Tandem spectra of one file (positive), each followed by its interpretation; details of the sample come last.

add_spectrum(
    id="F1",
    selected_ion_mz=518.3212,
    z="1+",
    peakList={146.9819: (999, "C2H5NaO4P+"), 313.2740: (680, "C19H37O3+"), 335.2558: 33, 459.2487: (974, "C21H41NaO7P+ loss of C3H9N"), 518.3225: (227, "precursor")}
)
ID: A weak lead: LPC 16:0, C24H50NO7P, [M+Na]+. tR 7.3 min.

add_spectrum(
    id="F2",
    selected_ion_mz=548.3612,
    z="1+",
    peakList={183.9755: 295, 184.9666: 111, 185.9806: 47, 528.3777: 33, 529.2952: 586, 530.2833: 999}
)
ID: Tentative composition C28H53NO7P+. The selected precursor is its M+2 isotope peak. tR 7.3 min.

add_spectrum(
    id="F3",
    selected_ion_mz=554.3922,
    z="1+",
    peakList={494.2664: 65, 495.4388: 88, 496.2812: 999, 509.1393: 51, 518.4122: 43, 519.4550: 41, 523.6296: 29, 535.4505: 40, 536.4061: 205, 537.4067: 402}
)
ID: Tentative composition C26H57N3O7P+. This scan alone may not settle the call. Some main peaks are unassigned, so the spectrum may be mixed. tR 7.3 min.

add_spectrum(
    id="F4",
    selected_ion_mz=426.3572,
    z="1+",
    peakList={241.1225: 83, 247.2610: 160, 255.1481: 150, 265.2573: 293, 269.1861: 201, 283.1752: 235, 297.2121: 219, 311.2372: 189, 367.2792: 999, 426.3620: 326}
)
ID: Tentative composition C25H48NO4+. Some main peaks are unassigned, so the spectrum may be mixed. tR 7.5 min.

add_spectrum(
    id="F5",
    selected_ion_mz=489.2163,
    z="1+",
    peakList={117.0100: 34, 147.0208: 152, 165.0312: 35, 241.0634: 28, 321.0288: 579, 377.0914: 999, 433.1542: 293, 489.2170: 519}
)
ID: Mass differences fit C4H8 to 433.1542. Formula candidates: C23H39O7P2+, score 0.15. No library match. tR 7.5 min.

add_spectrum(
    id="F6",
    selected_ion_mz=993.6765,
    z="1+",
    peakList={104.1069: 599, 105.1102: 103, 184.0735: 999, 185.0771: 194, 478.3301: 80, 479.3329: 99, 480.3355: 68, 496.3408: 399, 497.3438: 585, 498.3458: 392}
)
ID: Tentative composition C48H101N2O14P2+. The selected precursor is its M+2 isotope peak. tR 7.6 min.

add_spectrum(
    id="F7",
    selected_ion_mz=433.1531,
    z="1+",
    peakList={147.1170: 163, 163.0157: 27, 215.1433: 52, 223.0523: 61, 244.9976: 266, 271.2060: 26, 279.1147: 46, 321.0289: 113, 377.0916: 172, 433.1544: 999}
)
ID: Mass differences fit C4H8 to 377.0916. Small ions: 147.1170 C11H15+. No confident formula. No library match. tR 7.6 min.

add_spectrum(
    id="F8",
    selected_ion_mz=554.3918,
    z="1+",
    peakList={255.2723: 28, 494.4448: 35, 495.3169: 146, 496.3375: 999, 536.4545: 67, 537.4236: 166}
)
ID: Tentative composition C26H57N3O7P+. This scan alone may not settle the call. tR 7.7 min.

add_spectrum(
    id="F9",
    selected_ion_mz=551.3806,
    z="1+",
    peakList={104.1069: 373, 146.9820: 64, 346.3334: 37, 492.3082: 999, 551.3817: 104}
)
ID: Mass differences fit C3H9N to 492.3082. Small ions: 104.1069 C5H14NO+. Often a marker: 104.1069 (choline); isomers are possible. No confident formula. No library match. tR 7.7 min.

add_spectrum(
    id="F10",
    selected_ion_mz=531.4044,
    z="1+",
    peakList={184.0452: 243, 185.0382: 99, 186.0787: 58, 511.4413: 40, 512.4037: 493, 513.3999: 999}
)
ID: Tentative composition C33H55O5+. This scan alone may not settle the call. tR 7.8 min.

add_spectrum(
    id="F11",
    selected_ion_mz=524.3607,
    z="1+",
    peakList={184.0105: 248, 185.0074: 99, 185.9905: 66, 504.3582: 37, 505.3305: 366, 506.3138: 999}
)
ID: Tentative composition C26H53NO7P+. The selected precursor is its M+2 isotope peak. tR 7.8 min.

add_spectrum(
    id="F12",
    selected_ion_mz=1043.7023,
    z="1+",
    peakList={104.1069: (545, "C5H14NO+"), 124.9999: 28, 184.0736: (955, "C5H15NO4P+"), 258.1101: 33, 339.2895: 29, 504.3459: 175, 522.3562: 999}
)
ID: The ion is C52H105N2O14P2+. tR 7.9 min.

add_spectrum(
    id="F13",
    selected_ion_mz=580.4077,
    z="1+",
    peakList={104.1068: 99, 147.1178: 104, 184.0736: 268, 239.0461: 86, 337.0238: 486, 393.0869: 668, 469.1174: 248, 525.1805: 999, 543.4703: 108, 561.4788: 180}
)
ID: Tentative composition C28H59N3O7P+. This scan alone may not settle the call. Some main peaks are unassigned, so the spectrum may be mixed. tR 7.9 min.

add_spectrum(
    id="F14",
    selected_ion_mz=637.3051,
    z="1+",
    peakList={337.0241: (64, "C11H15O8P2+"), 393.0868: (161, "C15H23O8P2+"), 469.1184: 38, 525.1808: (359, "C25H35O8P2+"), 581.2433: (999, "C29H43O8P2+ loss of C4H8"), 637.3065: (149, "precursor")}
)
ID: Tentative composition C33H51O8P2+. Another ion of the same compound would help confirm this. tR 7.9 min.

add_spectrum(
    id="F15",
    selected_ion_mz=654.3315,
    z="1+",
    peakList={184.0734: (164, "C5H15NO4P+"), 313.1186: 55, 369.1826: (255, "C19H30O5P+"), 393.0877: (86, "C15H23O8P2+"), 525.1793: (230, "C25H35O8P2+"), 542.2042: 54, 581.2432: (999, "C29H43O8P2+ loss of C4H11N"), 598.2690: (290, "C29H46NO8P2+ loss of C4H8"), 637.3055: (462, "C33H51O8P2+ loss of NH3"), 654.3328: (232, "precursor")}
)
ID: Tentative composition C33H54NO8P2+. This scan alone may not settle the call. tR 7.9 min.

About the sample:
Species: Homo sapiens
Mass spectrometer: LTQ Velos ETD
Method: LC-MS/MS lipidomics positive mode
Clinical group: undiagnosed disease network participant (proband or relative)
Material: blood plasma
Study: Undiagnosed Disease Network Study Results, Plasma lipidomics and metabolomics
